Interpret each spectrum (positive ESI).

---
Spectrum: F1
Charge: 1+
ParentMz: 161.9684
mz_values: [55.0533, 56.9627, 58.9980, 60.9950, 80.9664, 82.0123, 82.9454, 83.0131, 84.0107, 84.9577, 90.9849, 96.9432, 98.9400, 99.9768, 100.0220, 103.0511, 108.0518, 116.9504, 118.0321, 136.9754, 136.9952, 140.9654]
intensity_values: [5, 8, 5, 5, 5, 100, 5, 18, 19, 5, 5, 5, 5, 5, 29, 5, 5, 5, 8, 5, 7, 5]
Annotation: Neutral losses: SO3 to 82.0123. Eluted at 1.4 min.

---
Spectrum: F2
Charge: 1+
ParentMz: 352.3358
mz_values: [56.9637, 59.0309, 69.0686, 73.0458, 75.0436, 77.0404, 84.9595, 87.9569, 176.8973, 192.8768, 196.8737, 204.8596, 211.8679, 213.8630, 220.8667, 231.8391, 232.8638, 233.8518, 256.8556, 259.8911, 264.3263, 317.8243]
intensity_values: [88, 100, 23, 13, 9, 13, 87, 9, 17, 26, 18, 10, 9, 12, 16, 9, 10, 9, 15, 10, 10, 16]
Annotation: Fragments with one fitting formula: 75.0436 C3H7O2+, 69.0686 C5H9+. Eluted at 1.4 min.

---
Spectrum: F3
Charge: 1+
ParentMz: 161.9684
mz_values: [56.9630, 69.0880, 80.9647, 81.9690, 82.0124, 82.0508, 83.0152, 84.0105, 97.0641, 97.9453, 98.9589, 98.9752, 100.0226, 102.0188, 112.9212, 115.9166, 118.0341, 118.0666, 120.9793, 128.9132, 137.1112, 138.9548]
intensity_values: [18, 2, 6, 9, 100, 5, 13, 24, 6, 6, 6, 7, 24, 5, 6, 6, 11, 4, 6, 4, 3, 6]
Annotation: Neutral losses: SO3 to 82.0124. Eluted at 1.5 min.

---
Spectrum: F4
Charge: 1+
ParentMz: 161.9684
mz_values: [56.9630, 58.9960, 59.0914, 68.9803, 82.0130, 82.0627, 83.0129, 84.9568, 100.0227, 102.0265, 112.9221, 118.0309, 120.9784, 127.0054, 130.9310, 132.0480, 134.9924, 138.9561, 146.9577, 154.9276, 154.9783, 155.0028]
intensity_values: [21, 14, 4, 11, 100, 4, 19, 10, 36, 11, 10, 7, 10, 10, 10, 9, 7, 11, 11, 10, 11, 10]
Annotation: Neutral losses: SO3 to 82.0130. Eluted at 1.5 min.

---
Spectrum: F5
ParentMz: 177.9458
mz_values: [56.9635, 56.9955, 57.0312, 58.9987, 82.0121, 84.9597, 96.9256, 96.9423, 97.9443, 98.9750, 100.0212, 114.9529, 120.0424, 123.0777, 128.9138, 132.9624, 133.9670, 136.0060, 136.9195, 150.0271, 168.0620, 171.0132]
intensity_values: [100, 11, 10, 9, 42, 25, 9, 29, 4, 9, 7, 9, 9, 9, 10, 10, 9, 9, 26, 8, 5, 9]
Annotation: Reads as inorganic or metal-containing ion. Confidence 0.80. Eluted at 1.5 min.

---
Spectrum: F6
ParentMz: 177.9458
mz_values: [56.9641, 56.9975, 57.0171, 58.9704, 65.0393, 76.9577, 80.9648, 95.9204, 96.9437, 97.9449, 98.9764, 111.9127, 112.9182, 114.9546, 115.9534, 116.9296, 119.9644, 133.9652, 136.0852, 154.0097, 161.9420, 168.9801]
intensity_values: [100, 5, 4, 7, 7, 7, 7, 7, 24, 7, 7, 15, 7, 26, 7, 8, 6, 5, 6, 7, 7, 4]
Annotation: Reads as inorganic or metal-containing ion. A better scan would help confirm this. Confidence 0.78. Eluted at 1.6 min.

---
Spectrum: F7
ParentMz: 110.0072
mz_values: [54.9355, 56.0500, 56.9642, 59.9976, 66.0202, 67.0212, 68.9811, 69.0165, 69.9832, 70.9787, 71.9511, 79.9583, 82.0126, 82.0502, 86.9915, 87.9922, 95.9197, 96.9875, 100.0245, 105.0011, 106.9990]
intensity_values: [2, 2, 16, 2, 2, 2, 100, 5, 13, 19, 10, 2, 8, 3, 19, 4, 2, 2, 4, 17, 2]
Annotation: Reads as inorganic or metal-containing ion. A better scan would help confirm this. Confidence 0.78. Eluted at 1.6 min.

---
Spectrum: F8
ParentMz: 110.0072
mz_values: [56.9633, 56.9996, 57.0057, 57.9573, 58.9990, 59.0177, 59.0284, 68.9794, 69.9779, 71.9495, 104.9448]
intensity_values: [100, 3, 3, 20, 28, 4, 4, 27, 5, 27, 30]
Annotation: Reads as inorganic or metal-containing ion. A better scan would help confirm this. Confidence 0.78. Eluted at 1.6 min.

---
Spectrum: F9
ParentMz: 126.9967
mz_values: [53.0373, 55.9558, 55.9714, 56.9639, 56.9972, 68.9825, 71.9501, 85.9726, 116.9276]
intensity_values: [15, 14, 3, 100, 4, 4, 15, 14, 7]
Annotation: Reads as inorganic or metal-containing ion. A better scan would help confirm this. Confidence 0.56. Eluted at 1.6 min.

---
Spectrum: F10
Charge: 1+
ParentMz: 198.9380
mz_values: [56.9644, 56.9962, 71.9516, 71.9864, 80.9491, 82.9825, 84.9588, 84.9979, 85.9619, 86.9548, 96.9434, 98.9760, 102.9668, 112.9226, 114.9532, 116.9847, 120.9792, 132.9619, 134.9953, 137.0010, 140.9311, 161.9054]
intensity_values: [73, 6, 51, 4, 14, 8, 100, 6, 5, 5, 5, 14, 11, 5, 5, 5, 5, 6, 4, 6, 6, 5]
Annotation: Reads as inorganic or metal-containing ion. Confidence 0.80. Eluted at 1.7 min.

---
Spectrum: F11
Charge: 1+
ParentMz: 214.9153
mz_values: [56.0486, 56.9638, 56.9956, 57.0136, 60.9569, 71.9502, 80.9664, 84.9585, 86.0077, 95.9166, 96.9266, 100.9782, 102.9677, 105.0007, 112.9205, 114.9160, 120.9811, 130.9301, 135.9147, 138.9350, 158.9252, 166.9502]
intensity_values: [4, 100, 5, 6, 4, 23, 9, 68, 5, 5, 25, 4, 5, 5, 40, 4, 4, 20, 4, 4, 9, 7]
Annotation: Reads as inorganic or metal-containing ion. Confidence 0.80. Eluted at 1.7 min.

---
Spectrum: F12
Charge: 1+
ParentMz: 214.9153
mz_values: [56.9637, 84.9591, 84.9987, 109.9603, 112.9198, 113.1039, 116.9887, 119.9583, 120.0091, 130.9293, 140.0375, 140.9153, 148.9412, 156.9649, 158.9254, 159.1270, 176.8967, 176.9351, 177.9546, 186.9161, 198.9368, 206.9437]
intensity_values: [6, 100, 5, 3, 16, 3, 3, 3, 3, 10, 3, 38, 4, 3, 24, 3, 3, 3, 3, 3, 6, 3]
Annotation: Reads as inorganic or metal-containing ion. Confidence 0.80. Eluted at 1.7 min.

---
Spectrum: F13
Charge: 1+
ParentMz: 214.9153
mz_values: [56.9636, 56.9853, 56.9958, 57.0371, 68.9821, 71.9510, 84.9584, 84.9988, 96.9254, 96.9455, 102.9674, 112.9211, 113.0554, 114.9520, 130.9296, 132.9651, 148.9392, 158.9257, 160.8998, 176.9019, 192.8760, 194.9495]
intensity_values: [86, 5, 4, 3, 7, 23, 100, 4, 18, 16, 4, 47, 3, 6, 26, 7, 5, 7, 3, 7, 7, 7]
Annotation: Reads as inorganic or metal-containing ion. Confidence 0.80. Eluted at 1.7 min.

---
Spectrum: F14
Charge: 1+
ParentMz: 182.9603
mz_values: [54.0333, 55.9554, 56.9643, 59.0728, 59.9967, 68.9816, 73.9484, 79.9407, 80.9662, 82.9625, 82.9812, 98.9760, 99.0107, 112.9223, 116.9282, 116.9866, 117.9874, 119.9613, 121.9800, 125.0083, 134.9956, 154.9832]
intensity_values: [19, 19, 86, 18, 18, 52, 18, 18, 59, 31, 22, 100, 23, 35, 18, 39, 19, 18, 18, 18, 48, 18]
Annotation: Reads as inorganic or metal-containing ion. A better scan would help confirm this. Confidence 0.78. Eluted at 1.7 min.

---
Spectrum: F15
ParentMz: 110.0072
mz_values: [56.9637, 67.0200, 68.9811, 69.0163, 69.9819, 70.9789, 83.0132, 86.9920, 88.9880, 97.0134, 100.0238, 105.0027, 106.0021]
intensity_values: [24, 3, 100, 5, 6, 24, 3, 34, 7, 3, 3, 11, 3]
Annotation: Reads as inorganic or metal-containing ion. A better scan would help confirm this. Confidence 0.78. Eluted at 1.7 min.

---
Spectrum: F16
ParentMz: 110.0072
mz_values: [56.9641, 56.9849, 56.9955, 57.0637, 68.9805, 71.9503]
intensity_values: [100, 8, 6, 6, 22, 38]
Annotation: Reads as inorganic or metal-containing ion. Confidence 0.80. Eluted at 1.8 min.

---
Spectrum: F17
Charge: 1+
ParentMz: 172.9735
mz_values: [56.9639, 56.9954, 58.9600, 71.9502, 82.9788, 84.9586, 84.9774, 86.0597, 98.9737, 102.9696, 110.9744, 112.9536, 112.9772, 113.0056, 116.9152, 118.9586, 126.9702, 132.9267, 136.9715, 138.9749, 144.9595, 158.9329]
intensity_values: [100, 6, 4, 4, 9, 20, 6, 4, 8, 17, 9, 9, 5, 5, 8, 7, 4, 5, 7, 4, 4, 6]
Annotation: Reads as inorganic or metal-containing ion. A better scan would help confirm this. Confidence 0.78. Eluted at 1.8 min.

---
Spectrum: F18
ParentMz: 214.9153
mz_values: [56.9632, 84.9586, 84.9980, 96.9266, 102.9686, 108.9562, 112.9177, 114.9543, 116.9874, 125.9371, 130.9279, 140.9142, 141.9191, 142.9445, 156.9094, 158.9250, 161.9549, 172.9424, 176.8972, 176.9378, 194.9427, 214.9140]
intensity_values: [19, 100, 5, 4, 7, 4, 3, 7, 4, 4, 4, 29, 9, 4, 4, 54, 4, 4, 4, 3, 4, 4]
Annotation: Reads as inorganic or metal-containing ion. Confidence 0.80. Eluted at 1.8 min.

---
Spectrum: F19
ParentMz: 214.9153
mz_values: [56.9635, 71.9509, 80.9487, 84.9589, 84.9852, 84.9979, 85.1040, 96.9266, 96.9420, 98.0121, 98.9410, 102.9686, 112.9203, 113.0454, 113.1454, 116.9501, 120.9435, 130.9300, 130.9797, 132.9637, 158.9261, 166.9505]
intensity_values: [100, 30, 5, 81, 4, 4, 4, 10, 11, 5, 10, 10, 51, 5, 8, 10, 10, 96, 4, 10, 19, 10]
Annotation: Reads as inorganic or metal-containing ion. Confidence 0.80. Eluted at 1.8 min.

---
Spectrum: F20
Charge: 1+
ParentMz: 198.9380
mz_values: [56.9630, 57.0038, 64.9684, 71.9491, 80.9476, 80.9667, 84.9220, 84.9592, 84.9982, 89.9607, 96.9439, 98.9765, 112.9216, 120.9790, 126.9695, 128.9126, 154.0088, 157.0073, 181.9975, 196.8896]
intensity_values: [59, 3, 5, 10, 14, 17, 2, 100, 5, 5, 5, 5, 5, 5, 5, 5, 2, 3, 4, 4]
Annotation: Reads as inorganic or metal-containing ion. Confidence 0.80. Eluted at 1.8 min.

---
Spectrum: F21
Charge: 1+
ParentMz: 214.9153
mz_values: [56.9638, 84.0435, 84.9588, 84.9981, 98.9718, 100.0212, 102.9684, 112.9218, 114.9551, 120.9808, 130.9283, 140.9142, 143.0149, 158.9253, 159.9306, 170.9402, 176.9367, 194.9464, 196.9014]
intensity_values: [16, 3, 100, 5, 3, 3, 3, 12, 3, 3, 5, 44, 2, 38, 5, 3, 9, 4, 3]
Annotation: Reads as inorganic or metal-containing ion. Confidence 0.80. Eluted at 1.8 min.

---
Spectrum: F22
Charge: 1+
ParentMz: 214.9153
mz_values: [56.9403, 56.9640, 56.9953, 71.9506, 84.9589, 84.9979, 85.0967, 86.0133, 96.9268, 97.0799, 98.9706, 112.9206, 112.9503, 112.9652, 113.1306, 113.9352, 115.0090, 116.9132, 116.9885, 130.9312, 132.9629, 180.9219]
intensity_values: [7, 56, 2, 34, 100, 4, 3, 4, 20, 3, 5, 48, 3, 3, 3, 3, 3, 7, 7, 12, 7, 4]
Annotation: Reads as inorganic or metal-containing ion. Confidence 0.80. Eluted at 1.8 min.

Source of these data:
Species: Brachypodium distachyon
MS platform: 6520 Quadrupole Time-of-Flight LC/MS
Strain: Bd21 and SBW25
Material: plant growth solution
Title: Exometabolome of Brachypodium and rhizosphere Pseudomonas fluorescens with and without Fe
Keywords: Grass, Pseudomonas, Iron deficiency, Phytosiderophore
